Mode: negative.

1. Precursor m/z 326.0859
STRONG (above 30% of base peak):
102.0561 [C4H8NO2-]
MEDIUM (10-30%):
258.0984 [C11H16NO6- (loss of CHNaO2)]	250.0699 [C10H13NNaO5- (loss of C2H4O3)]
Annotation?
The ion is C12H17NNaO8-. This ion alone may not settle the call. Estimated probability 0.97.

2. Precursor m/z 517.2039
STRONG (above 30% of base peak):
102.0560 [C4H8NO2-]	258.0983 [C11H16NO6-]	202.0788
Which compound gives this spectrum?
Ion formula probably C22H33N2O12-. Likely class: Carboxylic acids and derivatives. Estimated probability 0.79.

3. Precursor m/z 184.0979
STRONG (above 30% of base peak):
102.0561 [C4H8NO2- (loss of C5H6O)]
MEDIUM (10-30%):
184.0978 [C9H14NO3- precursor]
WEAK (below 10%):
112.0769 [C6H10NO- (loss of C3H4O2)]
Annotation?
C9H14NO3-; most likely C9H15NO3 as [M-H]-. No structure assigned. Likely class: Carboxylic acids and derivatives. Estimated probability 0.97.

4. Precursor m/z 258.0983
STRONG (above 30% of base peak):
102.0561 [C4H8NO2-]
MEDIUM (10-30%):
202.0788
Which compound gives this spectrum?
C11H16NO6-; most likely C11H17NO6 as [M-H]-. No structure assigned. Likely class: Carboxylic acids and derivatives. Estimated probability 0.74.

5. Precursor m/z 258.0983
STRONG (above 30% of base peak):
102.0561 [C4H8NO2-]	172.9912
What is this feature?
The ion is C11H16NO6-. Likely class: Carboxylic acids and derivatives. Estimated probability 0.92.

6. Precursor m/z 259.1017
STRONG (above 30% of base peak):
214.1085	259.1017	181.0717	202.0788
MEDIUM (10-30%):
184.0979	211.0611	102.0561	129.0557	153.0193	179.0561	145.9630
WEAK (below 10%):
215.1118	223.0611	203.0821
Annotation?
The ion is C11H16NO6-. What was isolated is the M+1 isotope of that ion. Estimated probability 0.97.

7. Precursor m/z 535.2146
STRONG (above 30% of base peak):
258.0986 [C11H16NO6-]	102.0562 [C4H8NO2-]
Identity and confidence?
Ion formula probably C22H35N2O13-. This ion alone may not settle the call. Estimated probability 0.77.

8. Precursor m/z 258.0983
STRONG (above 30% of base peak):
102.0561 [C4H8NO2-]	158.0822 [C7H12NO3-]	258.0983 [C11H16NO6- precursor]
MEDIUM (10-30%):
184.0979 [C9H14NO3- (loss of C2H2O3)]	214.1082 [C10H16NO4- (loss of CO2)]	202.0788
What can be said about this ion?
Ion formula probably C11H16NO6-. Estimated probability 0.88.
